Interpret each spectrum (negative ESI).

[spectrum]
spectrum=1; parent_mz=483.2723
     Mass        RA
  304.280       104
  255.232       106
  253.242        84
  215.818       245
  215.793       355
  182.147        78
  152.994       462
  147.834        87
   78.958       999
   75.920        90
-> Composition C22H44O9P-; not identified further.

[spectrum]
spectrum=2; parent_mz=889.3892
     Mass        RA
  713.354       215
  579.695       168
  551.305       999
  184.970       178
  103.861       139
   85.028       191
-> Tentative composition C42H65O18S-.
Candidates for C42H66O18S [M-H]-, with the chance of each: CC1CCC2(C(=O)OC3OC(CO)C(O)C(O)C3O)CCC3(C)C(=CCC4C5(C)CCC(OC6OC(C(=O)O)C(O)C(O)C6O)C(C)(COS(=O)(=O)O)C5CCC43C)C2C1C 0.07; CC1(C)CCC2(C(=O)OC3OC(CO)C(O)C(O)C3O)CCC3(C)C(=CCC4C5(C)CCC(OC6OC(C(=O)O)C(O)C(O)C6O)C(C)(COS(=O)(=O)O)C5CCC43C)C2C1 (in silico) 0.04; none of these 0.89
Fragment ions: 713.354 C36H57O12S- loss of C6H8O6

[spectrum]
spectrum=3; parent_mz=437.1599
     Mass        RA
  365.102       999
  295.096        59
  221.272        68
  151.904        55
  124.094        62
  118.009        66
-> C25H25O7-; most likely C25H26O7 as [M-H]-. No structure assigned. A better scan would help confirm this.
Candidates for C25H26O7 [M-H]-, with the chance of each: CC(C)=CCc1c2c(c(O)c3c(=O)c(-c4ccc(O)c(O)c4)coc13)CC(C(C)(C)O)O2 0.11; none of these 0.89
Fragment ions: 365.102 C21H17O6- loss of C4H8O; 295.096 C18H15O4- loss of C7H10O3

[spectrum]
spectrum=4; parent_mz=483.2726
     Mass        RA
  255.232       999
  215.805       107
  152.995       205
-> A weak lead: LPG 16:0, C22H45O9P, [M-H]-.
Fragment ions: 255.232 C16H31O2-; 152.995 C3H6O5P-

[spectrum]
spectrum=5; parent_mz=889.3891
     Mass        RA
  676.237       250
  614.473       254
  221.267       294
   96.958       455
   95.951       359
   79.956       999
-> Tentative composition C42H65O18S-. Much of the strong signal is not assigned to this ion.

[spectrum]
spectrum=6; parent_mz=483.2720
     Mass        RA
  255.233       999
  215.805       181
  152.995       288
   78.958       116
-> A weak lead: LPG 16:0, C22H45O9P, [M-H]-.
Fragment ions: 255.233 C16H31O2-; 152.995 C3H6O5P-

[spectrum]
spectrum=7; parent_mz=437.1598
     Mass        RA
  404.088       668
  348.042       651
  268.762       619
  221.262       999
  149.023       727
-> Composition C25H25O7-; not identified further. A better scan would help confirm this. Much of the strong signal is not assigned to this ion.

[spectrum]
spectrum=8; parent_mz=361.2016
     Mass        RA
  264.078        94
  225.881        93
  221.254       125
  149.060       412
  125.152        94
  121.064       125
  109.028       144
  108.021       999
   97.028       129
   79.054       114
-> Tentative composition C21H29O5-. A better scan would help confirm this.
Fragment ions: 149.060 C9H9O2-; 121.064 C8H9O-; 109.028 C6H5O2-; 108.021 C6H4O2-•; 97.028 C5H5O2-; 79.054 C6H7-

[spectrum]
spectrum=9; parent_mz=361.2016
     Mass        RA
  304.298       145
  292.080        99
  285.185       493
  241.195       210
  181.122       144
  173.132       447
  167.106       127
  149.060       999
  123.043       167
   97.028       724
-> Tentative composition C21H29O5-.
Fragment ions: 285.185 C19H25O2- loss of C2H4O3; 241.195 C18H25- loss of C3H4O5; 181.122 C11H17O2- loss of C10H12O3; 173.132 C13H17- loss of C8H12O5; 167.106 C10H15O2- loss of C11H14O3; 149.060 C9H9O2-

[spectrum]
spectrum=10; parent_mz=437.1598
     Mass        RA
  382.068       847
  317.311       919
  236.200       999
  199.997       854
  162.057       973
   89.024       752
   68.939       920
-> Composition C25H25O7-; not identified further. A better scan would help confirm this. Much of the strong signal is not assigned to this ion.

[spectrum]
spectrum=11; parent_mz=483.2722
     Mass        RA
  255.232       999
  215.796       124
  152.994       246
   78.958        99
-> A weak lead: LPG 16:0, C22H45O9P, [M-H]-.
Fragment ions: 255.232 C16H31O2-; 152.994 C3H6O5P-; 78.958 O3P-

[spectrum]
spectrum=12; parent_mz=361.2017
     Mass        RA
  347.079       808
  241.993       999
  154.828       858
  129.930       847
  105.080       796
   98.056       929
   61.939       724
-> Tentative composition C21H29O5-. A better scan would help confirm this. Much of the strong signal is not assigned to this ion.

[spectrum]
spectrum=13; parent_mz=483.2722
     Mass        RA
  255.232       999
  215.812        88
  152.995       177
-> A weak lead: LPG 16:0, C22H45O9P, [M-H]-.
Fragment ions: 255.232 C16H31O2-; 152.995 C3H6O5P-

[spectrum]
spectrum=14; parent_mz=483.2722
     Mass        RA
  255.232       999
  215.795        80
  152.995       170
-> A weak lead: LPG 16:0, C22H45O9P, [M-H]-.
Fragment ions: 255.232 C16H31O2-; 152.995 C3H6O5P-

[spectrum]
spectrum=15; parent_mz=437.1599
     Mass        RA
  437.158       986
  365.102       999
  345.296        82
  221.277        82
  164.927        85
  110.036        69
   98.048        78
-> C25H25O7-; most likely C25H26O7 as [M-H]-. No structure assigned. A better scan would help confirm this.
Fragment ions: 437.158 C25H25O7- precursor; 365.102 C21H17O6- loss of C4H8O

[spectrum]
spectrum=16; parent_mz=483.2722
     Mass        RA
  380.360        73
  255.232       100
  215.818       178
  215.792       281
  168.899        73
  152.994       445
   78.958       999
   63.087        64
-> Composition C22H44O9P-; not identified further.

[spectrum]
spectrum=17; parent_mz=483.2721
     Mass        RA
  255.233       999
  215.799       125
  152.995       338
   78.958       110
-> A weak lead: LPG 16:0, C22H45O9P, [M-H]-.
Fragment ions: 255.233 C16H31O2-; 152.995 C3H6O5P-; 78.958 O3P-

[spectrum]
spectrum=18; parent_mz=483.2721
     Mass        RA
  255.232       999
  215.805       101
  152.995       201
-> A weak lead: LPG 16:0, C22H45O9P, [M-H]-.
Fragment ions: 255.232 C16H31O2-; 152.995 C3H6O5P-

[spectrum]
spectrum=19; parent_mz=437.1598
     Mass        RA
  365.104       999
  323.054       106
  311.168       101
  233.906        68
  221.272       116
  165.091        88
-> C25H25O7-; most likely C25H26O7 as [M-H]-. No structure assigned.

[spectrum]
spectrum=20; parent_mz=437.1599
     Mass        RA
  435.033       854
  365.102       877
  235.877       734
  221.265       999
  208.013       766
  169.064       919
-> Composition C25H25O7-; not identified further. A better scan would help confirm this. Much of the strong signal is not assigned to this ion.

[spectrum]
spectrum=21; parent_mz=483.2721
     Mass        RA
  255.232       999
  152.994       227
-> A weak lead: LPG 16:0, C22H45O9P, [M-H]-.
Fragment ions: 255.232 C16H31O2-; 152.994 C3H6O5P-

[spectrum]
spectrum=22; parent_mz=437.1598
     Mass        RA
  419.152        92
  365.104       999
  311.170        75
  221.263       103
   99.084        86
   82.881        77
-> C25H25O7-; most likely C25H26O7 as [M-H]-. No structure assigned.

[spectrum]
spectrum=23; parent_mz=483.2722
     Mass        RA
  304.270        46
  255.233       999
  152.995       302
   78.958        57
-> A weak lead: LPG 16:0, C22H45O9P, [M-H]-.
Fragment ions: 255.233 C16H31O2-; 152.995 C3H6O5P-

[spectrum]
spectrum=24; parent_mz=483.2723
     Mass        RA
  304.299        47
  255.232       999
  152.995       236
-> A weak lead: LPG 16:0, C22H45O9P, [M-H]-.
Fragment ions: 255.232 C16H31O2-; 152.995 C3H6O5P-

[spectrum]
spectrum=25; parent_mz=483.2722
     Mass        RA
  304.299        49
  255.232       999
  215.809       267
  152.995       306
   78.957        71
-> A weak lead: LPG 16:0, C22H45O9P, [M-H]-.
Fragment ions: 255.232 C16H31O2-; 152.995 C3H6O5P-

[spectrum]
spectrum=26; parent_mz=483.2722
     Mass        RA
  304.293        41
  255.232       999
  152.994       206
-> A weak lead: LPG 16:0, C22H45O9P, [M-H]-.
Fragment ions: 255.232 C16H31O2-; 152.994 C3H6O5P-

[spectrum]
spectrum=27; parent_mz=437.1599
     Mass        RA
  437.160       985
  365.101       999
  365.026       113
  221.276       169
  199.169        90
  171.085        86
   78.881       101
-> C25H25O7-; most likely C25H26O7 as [M-H]-. No structure assigned. Likely class: Isoflavonoids. A better scan would help confirm this.
Fragment ions: 437.160 C25H25O7- precursor; 365.101 C21H17O6- loss of C4H8O

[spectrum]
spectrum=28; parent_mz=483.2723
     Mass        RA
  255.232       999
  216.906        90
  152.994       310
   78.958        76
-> A weak lead: LPG 16:0, C22H45O9P, [M-H]-.
Fragment ions: 255.232 C16H31O2-; 152.994 C3H6O5P-; 78.958 O3P-

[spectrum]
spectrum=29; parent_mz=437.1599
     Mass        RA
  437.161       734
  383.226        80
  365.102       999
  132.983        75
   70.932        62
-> C25H25O7-; most likely C25H26O7 as [M-H]-. No structure assigned. Likely class: Isoflavonoids. A better scan would help confirm this.
Fragment ions: 437.161 C25H25O7- precursor; 365.102 C21H17O6- loss of C4H8O

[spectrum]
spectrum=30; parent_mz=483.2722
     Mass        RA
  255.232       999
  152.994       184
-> A weak lead: LPG 16:0, C22H45O9P, [M-H]-.
Fragment ions: 255.232 C16H31O2-; 152.994 C3H6O5P-

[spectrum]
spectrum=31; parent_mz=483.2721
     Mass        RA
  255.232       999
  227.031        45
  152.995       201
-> A weak lead: LPG 16:0, C22H45O9P, [M-H]-.
Fragment ions: 255.232 C16H31O2-; 227.031 C6H12O7P-; 152.995 C3H6O5P-

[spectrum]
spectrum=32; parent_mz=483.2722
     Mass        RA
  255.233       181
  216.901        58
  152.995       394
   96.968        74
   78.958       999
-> Composition C22H44O9P-; not identified further.

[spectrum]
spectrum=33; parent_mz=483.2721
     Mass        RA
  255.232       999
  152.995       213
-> A weak lead: LPG 16:0, C22H45O9P, [M-H]-.
Fragment ions: 255.232 C16H31O2-; 152.995 C3H6O5P-

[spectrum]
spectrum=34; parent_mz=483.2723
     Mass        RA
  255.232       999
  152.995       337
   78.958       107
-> A weak lead: LPG 16:0, C22H45O9P, [M-H]-.
Fragment ions: 255.232 C16H31O2-; 152.995 C3H6O5P-; 78.958 O3P-
